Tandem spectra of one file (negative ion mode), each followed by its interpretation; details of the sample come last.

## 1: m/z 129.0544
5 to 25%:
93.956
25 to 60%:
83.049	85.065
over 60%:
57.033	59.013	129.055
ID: Mass differences fit CO2 to 85.065, CH2O2 to 83.049. No confident formula. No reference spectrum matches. Retention time: 8 s.

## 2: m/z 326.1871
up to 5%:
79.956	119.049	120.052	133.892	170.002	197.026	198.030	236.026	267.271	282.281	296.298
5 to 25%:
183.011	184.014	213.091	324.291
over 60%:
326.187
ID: Composition C18H29O3S-; not identified further. The selected precursor is its M+1 isotope peak. Retention time: 149 s.

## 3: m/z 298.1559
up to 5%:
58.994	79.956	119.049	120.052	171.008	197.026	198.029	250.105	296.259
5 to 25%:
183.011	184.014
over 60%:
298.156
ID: Composition C16H25O3S-; not identified further. The selected precursor is its M+1 isotope peak. Retention time: 154 s.

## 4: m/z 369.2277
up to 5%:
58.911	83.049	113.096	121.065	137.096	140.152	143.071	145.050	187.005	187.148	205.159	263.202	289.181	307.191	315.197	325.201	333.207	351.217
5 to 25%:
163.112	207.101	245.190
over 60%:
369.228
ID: [M-H]- of C20H34O6; best candidate, uncertain: 6-keto-PGF1a, CCCCCC(O)C=CC1C(O)CC(O)C1CC(=O)CCCCC(=O)O. Retention time: 193 s.

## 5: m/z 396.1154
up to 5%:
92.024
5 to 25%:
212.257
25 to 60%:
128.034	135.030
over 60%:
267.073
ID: Mass differences fit C5H7NO3 to 267.073. No confident formula. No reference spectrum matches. Retention time: 455 s.

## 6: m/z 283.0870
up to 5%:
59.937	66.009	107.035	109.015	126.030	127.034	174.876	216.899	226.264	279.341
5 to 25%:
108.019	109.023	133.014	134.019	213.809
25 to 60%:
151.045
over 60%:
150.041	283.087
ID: Composition C10H12N5O5-; not identified further. The selected precursor is its M+1 isotope peak. Retention time: 540 s.

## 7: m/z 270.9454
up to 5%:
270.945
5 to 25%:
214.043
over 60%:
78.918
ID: Reads as inorganic or metal-containing ion. Retention time: 602 s.

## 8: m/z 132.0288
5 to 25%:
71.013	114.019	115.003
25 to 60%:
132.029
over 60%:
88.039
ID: Mass differences fit NH3 to 115.003, CO2 to 88.039. No confident formula. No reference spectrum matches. Retention time: 714 s.

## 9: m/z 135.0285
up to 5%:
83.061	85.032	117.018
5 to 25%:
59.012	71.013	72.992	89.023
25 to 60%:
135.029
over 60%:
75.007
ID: Mass differences fit CH2O2 to 89.023, C2H4O2 to 75.007. No confident formula. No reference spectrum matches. Retention time: 797 s.

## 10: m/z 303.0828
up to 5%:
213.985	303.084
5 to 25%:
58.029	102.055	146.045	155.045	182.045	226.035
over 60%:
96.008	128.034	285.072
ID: [M-H]- of C11H16N2O8; probably spaglumic acid, CC(=O)NC(CC(=O)O)C(=O)NC(CCC(=O)O)C(=O)O or a near isomer. Retention time: 829 s.

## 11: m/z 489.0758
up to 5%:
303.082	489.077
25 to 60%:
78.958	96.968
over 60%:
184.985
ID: Reads as inorganic or metal-containing ion. Retention time: 829 s.

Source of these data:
Species: Mus musculus
Mass spectrometer: Thermo Q Exactive HF hybrid Orbitrap
Study design: Neonatal mice were made hyperglycemic with streptozotocin to model phase I retinopathy of prematurity, and retinas at postnatal day 10 were compared with vehicle-injected controls. The study asks how hyperglycemia changes retinal amino acid and metabolite profiles.
Sample: time: postnatal day 10; treatment: vehicle (PBS); strain: C57BL/6J; method: HILIC; SeQuant ZIC-pHILIC (150 x 2.1mm, 5um); material: Retina; extract: 80% methanol; health: normal control
Dataset: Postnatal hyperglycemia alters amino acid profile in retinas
